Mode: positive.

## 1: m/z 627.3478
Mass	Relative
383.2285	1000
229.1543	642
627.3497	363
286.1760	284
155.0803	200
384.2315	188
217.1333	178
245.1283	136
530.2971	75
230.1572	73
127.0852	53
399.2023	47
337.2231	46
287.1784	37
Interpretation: Likely Isoleucine, L-prolyl-phenylalanyl-prolylglycyl-prolyl-, CCC(C)C(NC(=O)C1CCCN1C(=O)CNC(=O)C1CCCN1C(=O)C(Cc1ccccc1)NC(=O)C1CCCN1)C(=O)O or a close isomer (C32H46N6O7, [M+H]+). Likely class: Polypeptides. Estimated probability 0.71. It comes off at 5.2 min.
Candidates for C32H46N6O7 [M+H]+, with the chance of each: 0.71 Isoleucine, L-prolyl-phenylalanyl-prolylglycyl-prolyl-, CCC(C)C(NC(=O)C1CCCN1C(=O)CNC(=O)C1CCCN1C(=O)C(Cc1ccccc1)NC(=O)C1CCCN1)C(=O)O; 0.03 CC(C)CC(NC(=O)C1CCCN1C(=O)CNC(=O)C1CCCN1C(=O)C(Cc1ccccc1)NC(=O)C1CCCN1)C(=O)O (in silico); 0.26 none of these
Peak formulas, by exact mass: 127.0852 = C6H11N2O+; 155.0803 = C7H11N2O2+; 217.1333 = C13H17N2O+; 399.2023 = C21H27N4O4+; 530.2971 = C27H40N5O6+ loss of C5H7NO; 627.3497 = C32H47N6O7+ (precursor)

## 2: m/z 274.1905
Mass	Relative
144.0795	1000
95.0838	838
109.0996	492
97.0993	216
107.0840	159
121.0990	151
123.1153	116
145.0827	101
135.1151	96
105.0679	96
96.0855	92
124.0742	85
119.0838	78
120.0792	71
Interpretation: Candidate ion formulas, none certain: C16H24N3O+ (score 0.32, explains 89%). Fragments with one fitting formula: 97.0993 C7H13+. It comes off at 5.5 min.

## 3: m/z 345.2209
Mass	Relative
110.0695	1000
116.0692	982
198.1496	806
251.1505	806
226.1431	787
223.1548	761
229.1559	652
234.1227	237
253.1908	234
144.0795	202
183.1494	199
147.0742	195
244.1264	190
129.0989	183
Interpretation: Fragments with one fitting formula: 116.0692 C5H10NO2+. It comes off at 5.6 min.

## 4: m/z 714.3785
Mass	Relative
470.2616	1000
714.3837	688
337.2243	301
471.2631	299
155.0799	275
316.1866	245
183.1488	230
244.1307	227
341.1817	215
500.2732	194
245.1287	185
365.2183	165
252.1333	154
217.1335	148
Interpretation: Unknown. It comes off at 4.9 min.

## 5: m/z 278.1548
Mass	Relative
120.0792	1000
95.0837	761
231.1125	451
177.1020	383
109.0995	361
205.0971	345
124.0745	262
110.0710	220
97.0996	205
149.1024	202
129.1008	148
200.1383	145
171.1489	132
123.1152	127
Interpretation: Candidate ion formulas, none certain: C19H20NO+ (score 0.43, explains 60%). Fragments with one fitting formula: 97.0996 C7H13+. It comes off at 5.1 min.

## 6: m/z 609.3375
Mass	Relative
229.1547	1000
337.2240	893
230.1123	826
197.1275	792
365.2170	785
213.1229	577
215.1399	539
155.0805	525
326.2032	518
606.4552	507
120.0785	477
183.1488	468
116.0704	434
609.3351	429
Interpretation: Fragments with one fitting formula: 116.0704 C5H10NO2+. It comes off at 5.0 min.

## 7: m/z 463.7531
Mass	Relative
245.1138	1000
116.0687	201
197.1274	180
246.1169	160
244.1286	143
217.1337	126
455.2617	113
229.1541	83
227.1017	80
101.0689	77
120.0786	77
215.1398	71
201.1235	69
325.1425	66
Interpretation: Fragments with one fitting formula: 116.0687 C5H10NO2+, 101.0689 C4H9N2O+. It comes off at 5.4 min.

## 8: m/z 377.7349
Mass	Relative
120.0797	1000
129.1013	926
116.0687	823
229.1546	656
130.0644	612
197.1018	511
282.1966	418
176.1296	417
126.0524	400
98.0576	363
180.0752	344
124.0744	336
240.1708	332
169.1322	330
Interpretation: Fragments with one fitting formula: 130.0644 C9H8N+, 116.0687 C5H10NO2+. It comes off at 6.0 min.

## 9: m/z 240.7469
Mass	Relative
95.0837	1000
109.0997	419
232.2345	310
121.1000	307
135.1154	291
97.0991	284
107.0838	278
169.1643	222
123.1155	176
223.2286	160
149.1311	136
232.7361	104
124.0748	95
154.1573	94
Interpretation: Not annotated. It comes off at 5.5 min.

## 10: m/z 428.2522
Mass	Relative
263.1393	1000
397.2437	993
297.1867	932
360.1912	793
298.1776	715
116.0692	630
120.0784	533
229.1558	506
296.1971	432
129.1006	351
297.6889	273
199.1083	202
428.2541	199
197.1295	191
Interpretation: Precursor loses C5H8 to 360.1912. Fragments with one fitting formula: 116.0692 C5H10NO2+. It comes off at 5.9 min.

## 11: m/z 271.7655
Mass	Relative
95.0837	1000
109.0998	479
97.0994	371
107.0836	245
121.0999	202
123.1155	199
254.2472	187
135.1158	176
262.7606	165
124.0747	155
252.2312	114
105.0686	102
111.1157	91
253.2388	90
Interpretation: No confident match or formula. It comes off at 5.5 min.

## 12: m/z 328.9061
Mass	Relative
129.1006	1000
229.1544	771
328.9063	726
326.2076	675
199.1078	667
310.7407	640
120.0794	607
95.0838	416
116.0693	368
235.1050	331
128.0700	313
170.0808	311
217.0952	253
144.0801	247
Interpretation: Fragments with one fitting formula: 116.0693 C5H10NO2+. It comes off at 5.8 min.

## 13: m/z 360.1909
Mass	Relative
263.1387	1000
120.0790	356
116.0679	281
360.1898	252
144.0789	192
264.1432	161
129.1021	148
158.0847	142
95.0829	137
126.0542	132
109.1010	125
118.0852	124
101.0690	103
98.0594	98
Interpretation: Best ion formula, uncertain: C19H26N3O4+. Estimated probability 0.58. It comes off at 5.2 min.
Candidates for C19H25N3O4 [M+H]+, with the chance of each: 0.21 Pro-Pro-Phe, O=C(O)C(Cc1ccccc1)NC(=O)C1CCCN1C(=O)C1CCCN1; 0.04 Phe-Pro-Pro, NC(Cc1ccccc1)C(=O)N1CCCC1C(=O)N1CCCC1C(=O)O; 0.04 Pro-Phe-Pro, O=C(NC(Cc1ccccc1)C(=O)N1CCCC1C(=O)O)C1CCCN1; 0.71 none of these
Peak formulas, by exact mass: 95.0829 = C7H11+; 98.0594 = C5H8NO+; 101.0690 = C4H9N2O+; 109.1010 = C8H13+; 116.0679 = C5H10NO2+; 118.0852 = C5H12NO2+; 120.0790 = C8H10N+; 126.0542 = C6H8NO2+; 129.1021 = C6H13N2O+; 144.0789 = C10H10N+; 360.1898 = C19H26N3O4+ (precursor)

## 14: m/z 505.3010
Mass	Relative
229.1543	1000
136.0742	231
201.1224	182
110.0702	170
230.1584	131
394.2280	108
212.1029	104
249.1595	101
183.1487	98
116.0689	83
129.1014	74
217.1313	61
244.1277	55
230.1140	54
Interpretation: Best ion formula, uncertain: C26H41N4O6+. Estimated probability 0.56. It comes off at 5.1 min.
Peak formulas, by exact mass: 110.0702 = C5H8N3+; 116.0689 = C5H10NO2+; 129.1014 = C6H13N2O+; 136.0742 = C8H10NO+; 183.1487 = C10H19N2O+; 201.1224 = C9H17N2O3+; 217.1313 = C13H17N2O+; 244.1277 = C10H18N3O4+; 394.2280 = C20H32N3O5+

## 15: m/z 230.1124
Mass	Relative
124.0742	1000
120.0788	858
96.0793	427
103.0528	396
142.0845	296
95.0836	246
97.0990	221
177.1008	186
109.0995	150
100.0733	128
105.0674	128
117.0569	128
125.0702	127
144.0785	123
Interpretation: Candidate ion formulas, none certain: C9H16N3O4+ (score 0.50, explains 88%). Fragments with one fitting formula: 97.0990 C7H13+. It comes off at 5.0 min.

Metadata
Source: Xenorhabdus
Mass spectrometer: impact
Preparation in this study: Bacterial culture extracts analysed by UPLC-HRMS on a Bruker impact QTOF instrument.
Dataset: Xenorhabdus Photorhabdus GoetheUni
Keywords: Xenorhabdus, Photorhabus
